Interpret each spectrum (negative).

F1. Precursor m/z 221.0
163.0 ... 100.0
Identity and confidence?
Composition C8H5Cl2O3-; not identified further. The selected precursor is its M+2 isotope peak. Retention 28.3 min. CE 35.

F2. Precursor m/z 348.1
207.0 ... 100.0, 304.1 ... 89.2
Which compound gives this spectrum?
Tentatively Ampicillin, CC1(C)SC2C(NC(=O)C(N)c3ccccc3)C(=O)N2C1C(=O)O or a related isomer (C16H19N3O4S, [M-H]-). A better scan would help confirm this. Confidence 0.56. Retention 28.3 min. CE 35.
Ranked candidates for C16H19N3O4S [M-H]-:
Ampicillin, CC1(C)SC2C(NC(=O)C(N)c3ccccc3)C(=O)N2C1C(=O)O 0.56
CC1(C)SC2CN(NC(=O)Cc3ccccc3)C(=O)N2C1C(=O)O 0.06
Penicillin T, CC1(C)SC2C(NC(=O)Cc3ccc(N)cc3)C(=O)N2C1C(=O)O 0.06
cephradine, CC1=C(C(=O)O)N2C(=O)C(NC(=O)C(N)C3=CCC=CC3)C2SC1 0.04
other 0.28

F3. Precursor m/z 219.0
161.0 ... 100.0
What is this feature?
Best ion formula, uncertain: C8H5Cl2O3-. Retention 28.3 min. CE 35.

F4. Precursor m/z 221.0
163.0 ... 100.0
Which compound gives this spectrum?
Composition C8H5Cl2O3-; not identified further. The selected precursor is its M+2 isotope peak. Retention 28.3 min. CE 35.

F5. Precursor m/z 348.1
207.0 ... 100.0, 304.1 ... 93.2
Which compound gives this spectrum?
Tentatively Ampicillin, CC1(C)SC2C(NC(=O)C(N)c3ccccc3)C(=O)N2C1C(=O)O or a related isomer (C16H19N3O4S, [M-H]-). A better scan would help confirm this. Confidence 0.68. Retention 28.4 min. CE 35.
Ranked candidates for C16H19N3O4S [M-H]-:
Ampicillin, CC1(C)SC2C(NC(=O)C(N)c3ccccc3)C(=O)N2C1C(=O)O 0.68
Penicillin T, CC1(C)SC2C(NC(=O)Cc3ccc(N)cc3)C(=O)N2C1C(=O)O 0.03
other 0.29

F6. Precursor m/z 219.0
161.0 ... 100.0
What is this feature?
Best ion formula, uncertain: C8H5Cl2O3-. Retention 28.4 min. CE 35.

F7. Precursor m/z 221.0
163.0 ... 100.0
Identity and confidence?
Best ion formula, uncertain: C8H5Cl2O3-. The selected precursor is its M+2 isotope peak. Retention 28.4 min. CE 35.

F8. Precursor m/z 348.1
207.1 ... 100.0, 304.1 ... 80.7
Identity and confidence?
Tentatively Ampicillin, CC1(C)SC2C(NC(=O)C(N)c3ccccc3)C(=O)N2C1C(=O)O or a related isomer (C16H19N3O4S, [M-H]-). A better scan would help confirm this. Confidence 0.68. Retention 28.4 min. CE 35.
Ranked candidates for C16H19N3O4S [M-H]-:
Ampicillin, CC1(C)SC2C(NC(=O)C(N)c3ccccc3)C(=O)N2C1C(=O)O 0.68
Penicillin T, CC1(C)SC2C(NC(=O)Cc3ccc(N)cc3)C(=O)N2C1C(=O)O 0.03
other 0.29

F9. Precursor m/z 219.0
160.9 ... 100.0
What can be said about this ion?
Best ion formula, uncertain: C8H5Cl2O3-. Retention 28.4 min. CE 35.

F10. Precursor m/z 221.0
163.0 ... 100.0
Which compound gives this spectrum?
Composition C8H5Cl2O3-; not identified further. The selected precursor is its M+2 isotope peak. Retention 28.4 min. CE 35.

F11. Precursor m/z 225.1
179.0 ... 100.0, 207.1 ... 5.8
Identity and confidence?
Best ion formula, uncertain: C7H13O8-. Retention 28.4 min. CE 35.

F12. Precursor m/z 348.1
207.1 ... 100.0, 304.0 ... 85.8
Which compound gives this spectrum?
Tentatively Ampicillin, CC1(C)SC2C(NC(=O)C(N)c3ccccc3)C(=O)N2C1C(=O)O or a related isomer (C16H19N3O4S, [M-H]-). A better scan would help confirm this. Confidence 0.68. Retention 28.4 min. CE 35.
Ranked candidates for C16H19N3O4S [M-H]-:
Ampicillin, CC1(C)SC2C(NC(=O)C(N)c3ccccc3)C(=O)N2C1C(=O)O 0.68
Penicillin T, CC1(C)SC2C(NC(=O)Cc3ccc(N)cc3)C(=O)N2C1C(=O)O 0.03
other 0.29

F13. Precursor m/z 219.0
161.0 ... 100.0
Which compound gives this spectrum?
Composition C8H5Cl2O3-; not identified further. A better scan would help confirm this. Retention 28.4 min. CE 35.

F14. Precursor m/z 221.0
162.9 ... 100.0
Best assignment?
Composition C8H5Cl2O3-; not identified further. The selected precursor is its M+2 isotope peak. Retention 28.4 min. CE 35.

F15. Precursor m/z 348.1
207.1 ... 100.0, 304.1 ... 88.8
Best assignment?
Tentatively Ampicillin, CC1(C)SC2C(NC(=O)C(N)c3ccccc3)C(=O)N2C1C(=O)O or a related isomer (C16H19N3O4S, [M-H]-). A better scan would help confirm this. Confidence 0.56. Retention 28.4 min. CE 35.
Ranked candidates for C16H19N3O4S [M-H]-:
Ampicillin, CC1(C)SC2C(NC(=O)C(N)c3ccccc3)C(=O)N2C1C(=O)O 0.56
CC1(C)SC2CN(NC(=O)Cc3ccccc3)C(=O)N2C1C(=O)O 0.06
Penicillin T, CC1(C)SC2C(NC(=O)Cc3ccc(N)cc3)C(=O)N2C1C(=O)O 0.06
cephradine, CC1=C(C(=O)O)N2C(=O)C(NC(=O)C(N)C3=CCC=CC3)C2SC1 0.04
other 0.28

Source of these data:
Listed for the study as a whole: Jatropha curcas, blank sample
Mass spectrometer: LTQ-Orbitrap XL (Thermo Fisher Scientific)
This injection: tissue: fruit; isolate: KDRI2022_SE15_JC0001; dev stage: stage 1 (female flower-buds)
Project: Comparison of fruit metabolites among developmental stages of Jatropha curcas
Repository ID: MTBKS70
